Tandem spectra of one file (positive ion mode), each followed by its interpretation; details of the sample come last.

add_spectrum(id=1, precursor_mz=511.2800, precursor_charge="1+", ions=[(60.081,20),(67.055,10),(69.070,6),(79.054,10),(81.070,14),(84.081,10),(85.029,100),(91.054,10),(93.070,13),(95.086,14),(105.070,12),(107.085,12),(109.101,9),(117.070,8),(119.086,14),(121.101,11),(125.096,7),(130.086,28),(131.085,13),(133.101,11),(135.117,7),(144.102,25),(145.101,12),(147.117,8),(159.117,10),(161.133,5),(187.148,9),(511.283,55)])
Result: Low-mass fragments fit 161.133 C12H17+, 159.117 C12H15+, 147.117 C11H15+, 145.101 C11H13+, 135.117 C10H15+, 133.101 C10H13+, 131.085 C10H11+, 121.101 C9H13+, 119.086 C9H11+, 117.070 C9H9+, 109.101 C8H13+, 107.085 C8H11+, 105.070 C8H9+, 95.086 C7H11+, 93.070 C7H9+, 91.054 C7H7+, 85.029 C4H5O2+, 84.081 C5H10N+, 81.070 C6H9+, 79.054 C6H7+, 69.070 C5H9+, 67.055 C5H7+, 60.081 C3H10N+. Commonly read as 85.029 (the acylcarnitine marker), though other structures fit. Formula candidates: C29H39N2O6+, score 0.15. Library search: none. It comes off at 2.7 min.

add_spectrum(id=2, precursor_mz=299.1400, precursor_charge="1+", ions=[(71.050,5,"C4H7O+"),(81.070,8,"C6H9+"),(83.086,4,"C6H11+"),(89.060,7),(93.070,5,"C7H9+"),(95.086,5,"C7H11+"),(97.065,6,"C6H9O+"),(99.044,9,"C5H7O2+"),(105.070,4,"C8H9+"),(107.086,5,"C8H11+"),(111.081,5,"C7H11O+"),(121.065,12,"C8H9O+"),(125.096,4,"C8H13O+"),(133.086,4),(138.128,13),(147.044,6,"C9H7O2+"),(149.060,11,"C9H9O2+"),(179.154,5),(212.130,5,"C14H16N2+•"),(225.102,5,"C14H13N2O+ (loss of C3H6O2)"),(239.118,4,"C15H15N2O+ (loss of C2H4O2)"),(240.125,5,"C15H16N2O+•"),(257.128,4,"C15H17N2O2+ (loss of C2H2O)"),(263.164,5),(271.144,18,"C16H19N2O2+ (loss of CO)"),(282.170,5),(284.115,6,"C16H16N2O3+•"),(299.138,100,"precursor")])
Result: Best ion formula, uncertain: C17H19N2O3+. A better scan would help confirm this. It comes off at 2.7 min.

add_spectrum(id=3, precursor_mz=552.2600, precursor_charge="1+", ions=[(69.034,30,"C4H5O+"),(81.070,20,"C6H9+"),(83.049,17,"C5H7O+"),(85.029,100,"C4H5O2+"),(89.060,24,"C4H9O2+"),(95.086,21,"C7H11+"),(97.028,60,"C5H5O2+"),(99.044,19,"C5H7O2+"),(105.070,16,"C8H9+"),(107.086,25,"C8H11+"),(109.029,21,"C6H5O2+"),(109.101,26,"C8H13+"),(119.085,19,"C9H11+"),(121.065,17,"C8H9O+"),(121.101,17,"C9H13+"),(127.039,83,"C6H7O3+"),(133.101,42,"C10H13+"),(135.117,20,"C10H15+"),(145.050,81,"C6H9O4+"),(147.117,81,"C11H15+"),(165.128,25,"C11H17O+"),(175.112,28,"C12H15O+"),(181.050,50,"C9H9O4+"),(193.122,92,"C12H17O2+"),(211.133,56,"C12H19O3+"),(229.143,26,"C12H21O4+"),(307.201,22),(355.175,17,"C18H27O7+")])
Result: Best ion formula, uncertain: C26H43NNaO8S+. This ion alone may not settle the call. It comes off at 2.7 min.

add_spectrum(id=4, precursor_mz=330.2617, precursor_charge="1+", ions=[(69.034,14,"C4H5O+"),(71.049,6,"C4H7O+"),(81.070,6,"C6H9+"),(85.065,9,"C5H9O+"),(93.070,7,"C7H9+"),(95.086,17,"C7H11+"),(105.070,6,"C8H9+"),(107.086,6,"C8H11+"),(121.065,7,"C8H9O+"),(121.101,7,"C9H13+"),(125.060,6,"C7H9O2+"),(128.143,6,"C8H18N+"),(130.123,100,"C7H16NO+"),(131.126,7),(144.138,6,"C8H18NO+"),(145.101,6,"C11H13+"),(159.117,6,"C12H15+"),(185.132,7),(209.117,46),(210.121,6),(211.148,6),(229.159,7),(253.195,6),(277.180,6),(295.192,22),(295.227,8,"C18H31O3+ (loss of H2O + NH3)"),(313.217,12),(330.264,6,"precursor")])
Result: Best ion formula, uncertain: C18H36NO4+. A better scan would help confirm this. It comes off at 2.8 min.

add_spectrum(id=5, precursor_mz=434.3249, precursor_charge="1+", ions=[(81.070,27,"C6H9+"),(83.086,28,"C6H11+"),(86.097,15,"C5H12N+"),(93.070,14,"C7H9+"),(95.086,29,"C7H11+"),(105.070,14,"C8H9+"),(107.085,18,"C8H11+"),(109.101,16,"C8H13+"),(111.080,21,"C7H11O+"),(119.086,11,"C9H11+"),(121.065,13,"C8H9O+"),(121.101,11,"C9H13+"),(123.080,54,"C8H11O+"),(125.096,18,"C8H13O+"),(128.107,14,"C7H14NO+"),(133.101,12,"C10H13+"),(141.091,17,"C8H13O2+"),(151.075,15,"C9H11O2+"),(157.086,14,"C8H13O3+"),(159.117,11,"C12H15+"),(175.097,26,"C8H15O4+"),(187.096,16,"C9H15O4+"),(213.112,100,"C11H17O4+"),(231.123,31),(243.123,24),(337.252,20,"C24H33O+ (loss of C2H11NO3)"),(380.295,25,"C26H38NO+ (loss of 3 H2O)"),(399.200,43)])
Result: [M+H-H2O]+ of C26H45NO5; best candidate, uncertain: CC(CCC(=O)OCCN)C1CCC2C3C(O)CC4CC(O)CCC4(C)C3CC(O)C12C. Class: Steroids and steroid derivatives. A better scan would help confirm this. It comes off at 2.8 min.
Structure candidates for C26H45NO5 [M+H-H2O]+, most likely first: 0.59 CC(CCC(=O)OCCN)C1CCC2C3C(O)CC4CC(O)CCC4(C)C3CC(O)C12C; 0.41 something else

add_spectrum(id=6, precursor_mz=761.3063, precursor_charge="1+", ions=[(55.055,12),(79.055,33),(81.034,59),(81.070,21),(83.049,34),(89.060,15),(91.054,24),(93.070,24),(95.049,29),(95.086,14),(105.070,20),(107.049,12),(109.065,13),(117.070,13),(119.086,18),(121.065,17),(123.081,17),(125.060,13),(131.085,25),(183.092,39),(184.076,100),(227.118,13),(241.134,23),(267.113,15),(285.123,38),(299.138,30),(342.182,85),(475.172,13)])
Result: Low-mass fragments fit 131.085 C10H11+, 119.086 C9H11+, 117.070 C9H9+, 105.070 C8H9+, 95.086 C7H11+, 93.070 C7H9+, 91.054 C7H7+, 89.060 C4H9O2+, 81.070 C6H9+, 79.055 C6H7+, 55.055 C4H7+. Commonly read as 91.054 (benzyl or tropylium), 89.060 (polyethylene glycol unit), though other structures fit. Formula: undetermined. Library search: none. It comes off at 2.8 min.

add_spectrum(id=7, precursor_mz=360.2380, precursor_charge="1+", ions=[(67.055,31,"C5H7+"),(71.049,32,"C4H7O+"),(81.070,48,"C6H9+"),(93.070,54,"C7H9+"),(95.049,29,"C6H7O+"),(95.086,46,"C7H11+"),(99.044,59,"C5H7O2+"),(99.080,29,"C6H11O+"),(105.033,31,"C7H5O+"),(105.070,33,"C8H9+"),(107.086,47,"C8H11+"),(109.065,31,"C7H9O+"),(109.101,39,"C8H13+"),(111.080,38,"C7H11O+"),(119.086,33,"C9H11+"),(121.065,69,"C8H9O+"),(123.080,37,"C8H11O+"),(125.096,58,"C8H13O+"),(133.101,29,"C10H13+"),(135.080,32,"C9H11O+"),(137.096,33,"C9H13O+"),(153.091,41,"C9H13O2+"),(155.107,31,"C9H15O2+"),(163.075,82,"C10H11O2+"),(167.107,32,"C10H15O2+"),(289.179,78,"C18H25O3+ (loss of H9NO3)"),(307.190,100,"C18H27O4+ (loss of 2 H2O + NH3)"),(325.200,73,"C18H29O5+ (loss of H2O + NH3)")])
Result: Best ion formula, uncertain: C18H34NO6+. It comes off at 2.8 min.

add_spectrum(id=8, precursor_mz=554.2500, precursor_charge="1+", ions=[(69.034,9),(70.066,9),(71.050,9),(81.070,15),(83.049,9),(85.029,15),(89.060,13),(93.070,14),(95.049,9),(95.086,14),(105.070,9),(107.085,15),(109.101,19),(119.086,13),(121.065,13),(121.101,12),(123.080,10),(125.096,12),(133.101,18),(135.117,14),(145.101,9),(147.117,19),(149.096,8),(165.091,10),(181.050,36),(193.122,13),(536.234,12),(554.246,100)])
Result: Low-mass fragments fit 149.096 C10H13O+, 147.117 C11H15+, 145.101 C11H13+, 135.117 C10H15+, 133.101 C10H13+, 121.101 C9H13+, 121.065 C8H9O+, 119.086 C9H11+, 109.101 C8H13+, 107.085 C8H11+, 105.070 C8H9+, 95.086 C7H11+, 93.070 C7H9+, 89.060 C4H9O2+, 85.029 C4H5O2+, 83.049 C5H7O+, 81.070 C6H9+, 71.050 C4H7O+, 70.066 C4H8N+, 69.034 C4H5O+. Commonly read as 89.060 (polyethylene glycol unit), 70.066 (proline immonium), though other structures fit. Formula: undetermined. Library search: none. It comes off at 2.8 min.

add_spectrum(id=9, precursor_mz=229.1436, precursor_charge="1+", ions=[(67.055,18,"C5H7+"),(69.070,6,"C5H9+"),(81.070,26,"C6H9+"),(83.086,5,"C6H11+"),(86.060,11),(91.054,11,"C7H7+"),(95.085,5,"C7H11+"),(97.065,6,"C6H9O+"),(105.070,17,"C8H9+"),(107.085,7,"C8H11+"),(109.101,21,"C8H13+"),(119.086,16,"C9H11+"),(121.101,16,"C9H13+"),(123.117,21,"C9H15+"),(133.101,10,"C10H13+ (loss of C2H8O4)"),(137.096,7,"C9H13O+ (loss of C3H8O3)"),(147.117,100,"C11H15+ (loss of CH6O4)"),(148.120,14),(157.101,15,"C12H13+ (loss of H8O4)"),(165.127,43,"C11H17O+ (loss of CH2O2 + H2O)"),(166.131,6),(173.117,5,"C9H17O3+ (loss of C3H4O)"),(175.112,22,"C12H15O+ (loss of 3 H2O)"),(177.127,5),(193.122,13,"C12H17O2+ (loss of 2 H2O)"),(195.138,15),(211.132,8,"C12H19O3+ (loss of H2O)"),(229.143,99,"precursor")])
Result: Probably FA 12:2;O2, C12H20O4, as [M+H]+. It comes off at 2.8 min.

add_spectrum(id=10, precursor_mz=427.2800, precursor_charge="1+", ions=[(59.050,30,"C3H7O+"),(71.050,9,"C4H7O+"),(81.070,16,"C6H9+"),(83.049,11,"C5H7O+"),(84.081,100,"C5H10N+"),(85.028,12,"C4H5O2+"),(85.065,9,"C5H9O+"),(93.070,17,"C7H9+"),(95.049,10,"C6H7O+"),(95.086,16,"C7H11+"),(99.044,20,"C5H7O2+"),(107.086,17,"C8H11+"),(109.065,13,"C7H9O+"),(109.101,12,"C8H13+"),(121.065,22,"C8H9O+"),(121.101,13,"C9H13+"),(123.081,12,"C8H11O+"),(125.096,17,"C8H13O+"),(127.076,13,"C7H11O2+"),(127.112,10,"C8H15O+"),(133.101,11,"C10H13+"),(147.117,9,"C11H15+"),(149.096,10,"C10H13O+"),(154.123,36,"C9H16NO+"),(165.091,13,"C10H13O2+"),(200.128,11,"C10H18NO3+"),(363.265,9,"C21H35N2O3+ (loss of CH2O2 + H2O)"),(409.270,10,"C22H37N2O5+ (loss of H2O)")])
Result: Best ion formula, uncertain: C22H39N2O6+. It comes off at 2.8 min.

add_spectrum(id=11, precursor_mz=434.2341, precursor_charge="1+", ions=[(67.055,18,"C5H7+"),(81.070,38,"C6H9+"),(83.086,27,"C6H11+"),(85.065,16,"C5H9O+"),(93.070,23,"C7H9+"),(95.086,34,"C7H11+"),(97.101,22,"C7H13+"),(99.044,18,"C5H7O2+"),(105.070,24,"C8H9+"),(107.086,25,"C8H11+"),(109.101,29,"C8H13+"),(111.080,18,"C7H11O+"),(121.065,29,"C8H9O+"),(121.101,19,"C9H13+"),(122.027,17,"C3H8NO2S+"),(123.080,39,"C8H11O+"),(125.096,43,"C8H13O+"),(133.101,16,"C10H13+"),(137.060,20,"C8H9O2+"),(141.091,16,"C8H13O2+"),(175.097,19,"C8H15O4+"),(189.112,25,"C9H17O4+"),(213.112,100,"C11H17O4+"),(227.128,65,"C12H19O4+"),(231.122,21),(245.138,23),(315.206,18),(399.201,60,"C24H31O3S+ (loss of H2O + NH3)")])
Result: Best ion formula, uncertain: C24H36NO4S+. A better scan would help confirm this. It comes off at 2.8 min.
Structure candidates for C24H35NO4S [M+H]+, most likely first: 0.08 CC(=O)C1CCC2C3CCC4CC5(CCC4(C)C3C(=O)CC12C)NC(C(=O)O)CS5; 0.04 CC(=O)C1CCC2C3CCC4=CC(=O)CC(SCC(N)C(=O)O)C4(C)C3CCC12C (in silico); 0.88 something else

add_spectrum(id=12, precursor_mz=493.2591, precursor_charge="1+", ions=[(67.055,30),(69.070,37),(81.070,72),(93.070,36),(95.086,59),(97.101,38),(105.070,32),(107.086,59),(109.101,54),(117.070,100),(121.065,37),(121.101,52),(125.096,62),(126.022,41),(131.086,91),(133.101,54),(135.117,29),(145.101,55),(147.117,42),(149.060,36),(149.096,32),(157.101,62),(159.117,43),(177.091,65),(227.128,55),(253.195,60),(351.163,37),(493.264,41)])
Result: Formula candidates: C30H37O6+, score 0.80. If C30H37O6+: main product ions: 253.195 C19H25+, 227.128 C12H19O4+, 177.091 C11H13O2+, 159.117 C12H15+, 157.101 C12H13+, 149.096 C10H13O+, 149.060 C9H9O2+, 147.117 C11H15+, 145.101 C11H13+, 135.117 C10H15+, 133.101 C10H13+, 131.086 C10H11+, 125.096 C8H13O+, 121.101 C9H13+, 121.065 C8H9O+, 117.070 C9H9+, 109.101 C8H13+, 107.086 C8H11+, 105.070 C8H9+, 97.101 C7H13+, 95.086 C7H11+, 93.070 C7H9+, 81.070 C6H9+, 69.070 C5H9+, 67.055 C5H7+. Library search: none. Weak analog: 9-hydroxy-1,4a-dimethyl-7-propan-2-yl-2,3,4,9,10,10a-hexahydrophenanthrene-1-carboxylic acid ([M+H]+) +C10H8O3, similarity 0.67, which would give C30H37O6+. It comes off at 2.8 min.

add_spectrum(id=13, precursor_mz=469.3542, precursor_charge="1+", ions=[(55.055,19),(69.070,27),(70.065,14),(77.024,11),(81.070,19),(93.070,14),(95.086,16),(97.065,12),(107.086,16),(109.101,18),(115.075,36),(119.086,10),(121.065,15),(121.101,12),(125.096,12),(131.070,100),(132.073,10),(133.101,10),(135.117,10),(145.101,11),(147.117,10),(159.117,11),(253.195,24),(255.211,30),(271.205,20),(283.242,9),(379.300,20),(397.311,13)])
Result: Low-mass fragments fit 159.117 C12H15+, 147.117 C11H15+, 145.101 C11H13+, 135.117 C10H15+, 133.101 C10H13+, 121.101 C9H13+, 119.086 C9H11+, 109.101 C8H13+, 107.086 C8H11+, 95.086 C7H11+, 93.070 C7H9+, 81.070 C6H9+, 77.024 C2H5O3+, 70.065 C4H8N+, 69.070 C5H9+, 55.055 C4H7+. Formula: undetermined. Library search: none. It comes off at 2.8 min.

add_spectrum(id=14, precursor_mz=479.2827, precursor_charge="1+", ions=[(69.070,19,"C5H9+"),(81.070,96,"C6H9+"),(93.070,10,"C7H9+"),(95.086,25,"C7H11+"),(99.080,86,"C6H11O+"),(105.070,11,"C8H9+"),(107.086,18,"C8H11+"),(109.101,42,"C8H13+"),(113.096,13,"C7H13O+"),(119.086,11,"C9H11+"),(121.101,19,"C9H13+"),(123.117,12,"C9H15+"),(127.112,36,"C8H15O+"),(131.086,12,"C10H11+"),(133.101,51,"C10H13+"),(135.117,14,"C10H15+"),(145.101,32,"C11H13+"),(147.117,21,"C11H15+"),(149.133,12,"C11H17+"),(157.101,27,"C12H13+"),(159.117,31,"C12H15+"),(173.132,10,"C13H17+"),(253.195,36,"C19H25+"),(255.211,34,"C19H27+"),(283.242,17,"C21H31+"),(351.163,28,"C19H27O4S+"),(381.315,23,"C27H41O+ (loss of H2O4S)"),(479.282,100,"precursor")])
Result: Best ion formula, uncertain: C27H43O5S+. It comes off at 2.8 min.

add_spectrum(id=15, precursor_mz=422.3114, precursor_charge="1+", ions=[(55.055,12,"C4H7+"),(67.055,24,"C5H7+"),(81.070,21,"C6H9+"),(83.086,10,"C6H11+"),(93.070,17,"C7H9+"),(95.086,11,"C7H11+"),(99.080,9,"C6H11O+"),(107.086,10,"C8H11+"),(109.101,32,"C8H13+"),(121.101,8,"C9H13+"),(125.096,10,"C8H13O+"),(131.070,27,"C6H11O3+"),(135.117,9,"C10H15+"),(149.133,18,"C11H17+"),(155.107,14,"C9H15O2+"),(159.117,15,"C12H15+"),(173.117,29,"C9H17O3+"),(177.127,18,"C12H17O+"),(179.143,8,"C12H19O+"),(195.138,10,"C12H19O2+"),(227.128,11,"C12H19O4+"),(229.144,100,"C12H21O4+"),(230.147,14),(269.174,62),(270.178,9),(277.216,17,"C18H29O2+"),(351.253,17,"C21H35O4+ (loss of H9NO3)"),(369.264,9,"C21H37O5+ (loss of 2 H2O + NH3)")])
Result: Probably MG 18:1;O3, C21H40O7, as [M+NH4]+. It comes off at 2.8 min.

add_spectrum(id=16, precursor_mz=463.2300, precursor_charge="1+", ions=[(81.070,10,"C6H9+"),(93.070,9,"C7H9+"),(95.086,8,"C7H11+"),(97.065,15,"C6H9O+"),(105.070,8,"C8H9+"),(107.086,11,"C8H11+"),(109.065,5,"C7H9O+"),(109.101,6,"C8H13+"),(119.086,6,"C9H11+"),(121.101,7,"C9H13+"),(123.080,6,"C8H11O+"),(126.022,18),(131.085,5,"C10H11+"),(133.101,100,"C10H13+"),(134.105,9),(135.117,6,"C10H15+"),(145.101,11,"C11H13+"),(147.117,10,"C11H15+"),(159.117,7,"C12H15+"),(161.133,8,"C12H17+"),(173.096,27,"C12H13O+"),(173.132,13,"C13H17+"),(175.112,6,"C12H15O+"),(201.164,7,"C15H21+"),(208.064,5),(251.179,7,"C19H23+"),(269.190,38,"C19H25O+"),(270.193,8)])
Result: C25H35O8+; most likely C25H34O8 as [M+H]+. No structure assigned. It comes off at 2.8 min.
Structure candidates for C25H34O8 [M+H]+, most likely first: 0.47 6-dehydrotestosterone 17-glucosiduronic acid, CC12CCC(=O)C=C1C=CC1C2CCC2(C)C(OC3OC(C(=O)O)C(O)C(O)C3O)CCC12; 0.05 CC(=O)OC1CCC2C3CCC4=CC(=O)CCC4(C)C3C(OC(=O)CCOC(=O)O)CC12C; 0.04 CC12CCC3C(CC=C4C=C(OC5OC(C(=O)O)C(O)C(O)C5O)CCC43C)C1CCC2=O; 0.44 something else

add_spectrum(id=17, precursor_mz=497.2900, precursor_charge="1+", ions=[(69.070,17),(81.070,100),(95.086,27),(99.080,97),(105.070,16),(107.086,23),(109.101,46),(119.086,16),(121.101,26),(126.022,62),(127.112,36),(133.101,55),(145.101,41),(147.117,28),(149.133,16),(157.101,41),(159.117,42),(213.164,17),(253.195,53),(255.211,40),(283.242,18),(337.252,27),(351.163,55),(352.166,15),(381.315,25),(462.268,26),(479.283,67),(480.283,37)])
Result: Low-mass fragments fit 159.117 C12H15+, 157.101 C12H13+, 149.133 C11H17+, 147.117 C11H15+, 145.101 C11H13+, 133.101 C10H13+, 121.101 C9H13+, 119.086 C9H11+, 109.101 C8H13+, 107.086 C8H11+, 105.070 C8H9+, 95.086 C7H11+, 81.070 C6H9+, 69.070 C5H9+. Formula: undetermined. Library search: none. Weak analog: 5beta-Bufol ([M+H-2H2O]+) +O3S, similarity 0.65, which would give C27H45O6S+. It comes off at 2.8 min.

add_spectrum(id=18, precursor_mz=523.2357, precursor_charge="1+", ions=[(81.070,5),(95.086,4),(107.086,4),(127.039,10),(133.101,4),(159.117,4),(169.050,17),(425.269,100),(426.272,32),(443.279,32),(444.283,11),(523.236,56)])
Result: Neutral losses: SO3 to 443.279. Low-mass fragments fit 81.070 C6H9+. Formula: undetermined. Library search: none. It comes off at 2.8 min.

add_spectrum(id=19, precursor_mz=440.2869, precursor_charge="1+", ions=[(55.055,18,"C4H7+"),(70.066,7),(77.024,13,"C2H5O3+"),(131.070,100,"C6H11O3+"),(132.074,5)])
Result: Best ion formula, uncertain: C20H42NO9+. A better scan would help confirm this. It comes off at 2.8 min.

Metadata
Species: Homo sapiens
Mass spectrometer: Q Exactive
Sample: time: day 9; method: C18 reverse phase, positive ESI, Q Exactive; extract: ethanol-water (9:1); material: feces
